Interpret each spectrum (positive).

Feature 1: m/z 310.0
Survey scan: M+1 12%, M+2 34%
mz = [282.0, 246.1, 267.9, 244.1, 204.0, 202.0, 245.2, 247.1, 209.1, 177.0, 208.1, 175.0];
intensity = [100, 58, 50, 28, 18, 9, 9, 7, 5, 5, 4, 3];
Reads as inorganic or metal-containing ion. A better scan would help confirm this. Elutes at 2.7 min. Collision energy 35.

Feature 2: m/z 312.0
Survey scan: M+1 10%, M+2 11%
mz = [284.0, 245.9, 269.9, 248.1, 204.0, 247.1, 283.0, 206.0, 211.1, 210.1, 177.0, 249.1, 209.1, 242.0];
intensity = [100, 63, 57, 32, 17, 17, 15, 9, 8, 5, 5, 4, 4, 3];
Reads as inorganic or metal-containing ion. A better scan would help confirm this. Elutes at 2.7 min. Collision energy 35.

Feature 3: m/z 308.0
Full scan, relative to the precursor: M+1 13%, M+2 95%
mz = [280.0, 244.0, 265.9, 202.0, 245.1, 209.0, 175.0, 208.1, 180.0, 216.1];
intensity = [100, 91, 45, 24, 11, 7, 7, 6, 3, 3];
Reads as inorganic or metal-containing ion. A better scan would help confirm this. Elutes at 2.8 min. Collision energy 35.

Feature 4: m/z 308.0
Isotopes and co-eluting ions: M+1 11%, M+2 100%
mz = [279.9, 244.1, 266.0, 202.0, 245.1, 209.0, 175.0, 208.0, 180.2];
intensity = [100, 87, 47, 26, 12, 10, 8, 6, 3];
Reads as inorganic or metal-containing ion. A better scan would help confirm this. Elutes at 2.8 min. Collision energy 35.

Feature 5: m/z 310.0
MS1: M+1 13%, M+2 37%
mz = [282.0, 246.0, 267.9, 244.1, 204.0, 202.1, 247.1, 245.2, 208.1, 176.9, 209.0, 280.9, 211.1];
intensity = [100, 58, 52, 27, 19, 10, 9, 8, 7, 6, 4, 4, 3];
Reads as inorganic or metal-containing ion. A better scan would help confirm this. Elutes at 2.8 min. Collision energy 35.

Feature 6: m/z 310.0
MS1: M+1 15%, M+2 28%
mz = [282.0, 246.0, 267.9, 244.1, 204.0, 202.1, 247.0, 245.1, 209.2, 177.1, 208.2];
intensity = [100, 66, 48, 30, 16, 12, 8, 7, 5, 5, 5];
Reads as inorganic or metal-containing ion. A better scan would help confirm this. Elutes at 2.8 min. Collision energy 35.

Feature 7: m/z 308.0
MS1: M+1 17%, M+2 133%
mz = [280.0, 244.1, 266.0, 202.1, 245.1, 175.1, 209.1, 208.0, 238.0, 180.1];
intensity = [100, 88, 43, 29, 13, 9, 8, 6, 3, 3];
Reads as inorganic or metal-containing ion. A better scan would help confirm this. Elutes at 2.8 min. Collision energy 35.

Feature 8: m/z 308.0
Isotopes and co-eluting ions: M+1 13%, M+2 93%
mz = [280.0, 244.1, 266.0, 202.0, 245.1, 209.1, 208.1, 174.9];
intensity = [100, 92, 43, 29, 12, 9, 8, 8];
Reads as inorganic or metal-containing ion. A better scan would help confirm this. Elutes at 2.9 min. Collision energy 35.

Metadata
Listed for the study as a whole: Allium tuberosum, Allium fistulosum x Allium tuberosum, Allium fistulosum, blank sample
Mass spectrometer: LTQ-FT (Thermo Fisher Scientific)
This injection: cultivar: Kinumidori; tissue: leaf; organism: Allium tuberosum
Data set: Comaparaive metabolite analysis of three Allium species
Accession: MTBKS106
